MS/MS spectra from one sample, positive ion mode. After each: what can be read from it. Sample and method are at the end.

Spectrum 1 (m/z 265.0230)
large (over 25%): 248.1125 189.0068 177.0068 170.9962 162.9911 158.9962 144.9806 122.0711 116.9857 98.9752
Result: Likely calcium adduct ion: CaC7H13O8+. Confidence 0.97. RT 0.3 min.

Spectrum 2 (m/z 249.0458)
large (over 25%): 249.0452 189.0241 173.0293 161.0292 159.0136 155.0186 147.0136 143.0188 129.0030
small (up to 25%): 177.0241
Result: Losses from the precursor: C2H4O2 to 189.0241. Formula: undetermined. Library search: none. RT 0.3 min.

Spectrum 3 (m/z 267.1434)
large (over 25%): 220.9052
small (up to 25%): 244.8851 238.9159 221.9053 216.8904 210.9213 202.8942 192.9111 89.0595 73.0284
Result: The ion is C11H23O7+. This scan alone may not settle the call. Some main peaks are unassigned, so the spectrum may be mixed. RT 0.2 min.

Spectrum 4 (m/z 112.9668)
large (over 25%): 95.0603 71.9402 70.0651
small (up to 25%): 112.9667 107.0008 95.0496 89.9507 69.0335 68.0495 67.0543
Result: Formula: undetermined. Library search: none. RT 0.2 min.

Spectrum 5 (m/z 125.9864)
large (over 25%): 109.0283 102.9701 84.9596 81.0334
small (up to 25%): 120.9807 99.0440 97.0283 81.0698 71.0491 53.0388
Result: Reads as inorganic or metal-containing ion. This scan alone may not settle the call. Confidence 0.78. RT 0.2 min.

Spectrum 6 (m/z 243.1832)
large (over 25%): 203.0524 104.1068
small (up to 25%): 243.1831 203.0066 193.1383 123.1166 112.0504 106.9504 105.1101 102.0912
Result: By mass alone: 112.0504 C4H6N3O+, 104.1068 C5H14NO+, 102.0912 C5H12NO+. Often a marker: 104.1068 (choline); isomers are possible. Formula: undetermined. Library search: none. RT 0.3 min.

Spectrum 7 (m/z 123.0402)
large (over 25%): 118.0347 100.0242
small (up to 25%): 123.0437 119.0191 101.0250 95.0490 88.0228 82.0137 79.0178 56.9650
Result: Likely magnesium adduct ion: MgC4H7N2O+. Confidence 0.92. RT 0.2 min.

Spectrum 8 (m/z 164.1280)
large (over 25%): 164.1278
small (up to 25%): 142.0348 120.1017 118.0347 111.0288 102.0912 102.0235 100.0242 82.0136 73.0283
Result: Peaks explained: 120.1017 C5H14NO2+, 102.0912 C5H12NO+, 73.0283 C3H5O2+. Ion formula probably C7H18NO3+. RT 0.3 min.

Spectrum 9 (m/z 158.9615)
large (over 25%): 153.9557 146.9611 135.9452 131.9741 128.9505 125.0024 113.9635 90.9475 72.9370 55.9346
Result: Reads as inorganic or metal-containing ion. Confidence 0.80. RT 0.2 min.

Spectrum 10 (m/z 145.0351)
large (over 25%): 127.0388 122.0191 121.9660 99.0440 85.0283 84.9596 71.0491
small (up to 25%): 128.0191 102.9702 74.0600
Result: By mass alone: 99.0440 C5H7O2+, 85.0283 C4H5O2+, 74.0600 C3H8NO+, 71.0491 C4H7O+. Formula: undetermined. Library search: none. RT 0.2 min.

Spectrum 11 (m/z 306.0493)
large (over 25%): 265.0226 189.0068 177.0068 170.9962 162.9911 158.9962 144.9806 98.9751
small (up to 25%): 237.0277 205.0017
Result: Reads as metal adduct ion. Confidence 0.81. RT 0.3 min.

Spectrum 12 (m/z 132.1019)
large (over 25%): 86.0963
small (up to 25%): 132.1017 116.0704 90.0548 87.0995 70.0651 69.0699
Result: Losses from the precursor: C3H6 to 90.0548, CH2O2 to 86.0963. Main product ions: 116.0704 C5H10NO2+, 90.0548 C3H8NO2+, 86.0963 C5H12N+, 70.0651 C4H8N+. Tentatively Leucine, CC(C)CC(N)C(=O)O or a related isomer (C6H13NO2, [M+H]+). Class: Carboxylic acids and derivatives. Confidence 0.69. RT 0.3 min.
Ranked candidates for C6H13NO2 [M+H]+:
  Leucine, CC(C)CC(N)C(=O)O, p=0.69
  Isoleucine, CCC(C)C(N)C(=O)O, p=0.03
  not listed, p=0.28

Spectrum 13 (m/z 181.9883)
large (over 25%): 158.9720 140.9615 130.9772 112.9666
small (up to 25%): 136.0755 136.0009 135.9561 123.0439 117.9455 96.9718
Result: Reads as inorganic or metal-containing ion. This scan alone may not settle the call. Confidence 0.78. RT 0.2 min.

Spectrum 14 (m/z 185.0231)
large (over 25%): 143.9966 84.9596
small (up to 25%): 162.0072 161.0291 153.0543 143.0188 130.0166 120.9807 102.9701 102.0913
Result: Likely calcium adduct ion: CaC5H9N2O3+. Confidence 0.72. RT 0.3 min.

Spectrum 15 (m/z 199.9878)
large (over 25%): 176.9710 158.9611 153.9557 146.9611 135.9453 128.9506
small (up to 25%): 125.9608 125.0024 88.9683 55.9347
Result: Reads as inorganic or metal-containing ion. Confidence 0.80. RT 0.2 min.

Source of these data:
Source given for the study: built environment
Instrument: Q Exactive
Study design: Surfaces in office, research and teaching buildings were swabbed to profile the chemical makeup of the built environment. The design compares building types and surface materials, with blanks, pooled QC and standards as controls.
Material: leather surface swab
Method: C18 positive ESI Q Exactive Plus
Extract: 50% ethanol
Surface location: couch_Rarmrest
Setting: research building
Project: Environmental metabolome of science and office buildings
